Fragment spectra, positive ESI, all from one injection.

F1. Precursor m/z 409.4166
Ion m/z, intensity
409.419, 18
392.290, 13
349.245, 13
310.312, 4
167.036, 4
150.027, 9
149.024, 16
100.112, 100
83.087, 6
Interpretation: By mass alone: 100.112 C6H14N+, 83.087 C6H11+. Tentative formulas, best first: C26H53N2O+ 0.15. Eluted at 3.7 min.

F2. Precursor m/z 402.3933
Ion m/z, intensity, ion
402.393, 100, precursor
385.345, 7, 
384.385, 3, C24H50NO2+
384.337, 3, 
367.330, 4, 
366.333, 3, 
340.358, 21, C22H46NO+
325.298, 1, 
195.034, 1, 
186.137, 1, 
161.131, 1, 
159.119, 1, 
131.089, 1, 
88.077, 1, C4H10NO+
Interpretation: Ion C24H52NO3+, likely [M+H]+ of C24H51NO3; structure open. This scan alone may not settle the call. Eluted at 3.7 min.
Ranked candidates for C24H51NO3 [M+H]+: 2-[2-(2-hydroxyethoxy)ethyl-octadecylamino]ethanol, CCCCCCCCCCCCCCCCCCN(CCO)CCOCCO: 39%; other: 61%

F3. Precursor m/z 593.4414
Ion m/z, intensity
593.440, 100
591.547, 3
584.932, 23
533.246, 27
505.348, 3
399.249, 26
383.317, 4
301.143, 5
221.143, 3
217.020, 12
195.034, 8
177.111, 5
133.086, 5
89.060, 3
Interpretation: By mass alone: 89.060 C4H9O2+. Eluted at 3.7 min.

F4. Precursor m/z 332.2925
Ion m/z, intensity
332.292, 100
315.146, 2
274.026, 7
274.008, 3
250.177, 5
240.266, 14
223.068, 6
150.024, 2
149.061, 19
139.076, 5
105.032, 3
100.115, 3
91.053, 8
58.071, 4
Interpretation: Composition C20H39NNaO+; not identified further. This ion alone may not settle the call. Eluted at 3.7 min.

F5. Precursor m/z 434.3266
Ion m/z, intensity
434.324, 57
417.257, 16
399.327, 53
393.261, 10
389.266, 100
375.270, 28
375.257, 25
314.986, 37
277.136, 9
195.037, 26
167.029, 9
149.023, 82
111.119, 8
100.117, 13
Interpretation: Tentative composition C26H44NO4+. Eluted at 3.6 min.

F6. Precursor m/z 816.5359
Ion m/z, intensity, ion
816.546, 100, precursor
798.533, 46, C43H77NO10P+
780.521, 15, C43H75NO9P+
762.512, 3, 
675.522, 4, C41H71O7+
657.505, 16, 
639.498, 7, 
341.305, 2, C21H41O3+
339.290, 4, C21H39O3+
184.074, 7, C5H15NO4P+
Interpretation: Tentative composition C43H79NO11P+. Eluted at 3.7 min.

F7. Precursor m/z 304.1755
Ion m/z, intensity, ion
304.180, 17, 
287.154, 11, 
113.061, 100, C6H9O2+
69.034, 6, C4H5O+
Interpretation: Tentatively C=C(C)C(=O)OCCOCCOCCOC(=O)C(=C)C or a related isomer (C14H22O6, [M+NH4]+). Eluted at 3.7 min.
Ranked candidates for C14H22O6 [M+NH4]+: C=C(C)C(=O)OCCOCCOCCOC(=O)C(=C)C: 47%; other: 53%

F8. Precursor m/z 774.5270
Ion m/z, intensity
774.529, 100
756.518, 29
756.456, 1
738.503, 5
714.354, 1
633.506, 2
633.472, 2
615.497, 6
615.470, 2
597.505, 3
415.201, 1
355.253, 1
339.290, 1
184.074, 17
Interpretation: Neutral losses: H2O to 756.518, 2 H2O to 738.503. Eluted at 3.7 min.

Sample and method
Species: Homo sapiens
Material: cultured liver cells
Strain: Huh-7
Method: positive mode QTOF
Dataset: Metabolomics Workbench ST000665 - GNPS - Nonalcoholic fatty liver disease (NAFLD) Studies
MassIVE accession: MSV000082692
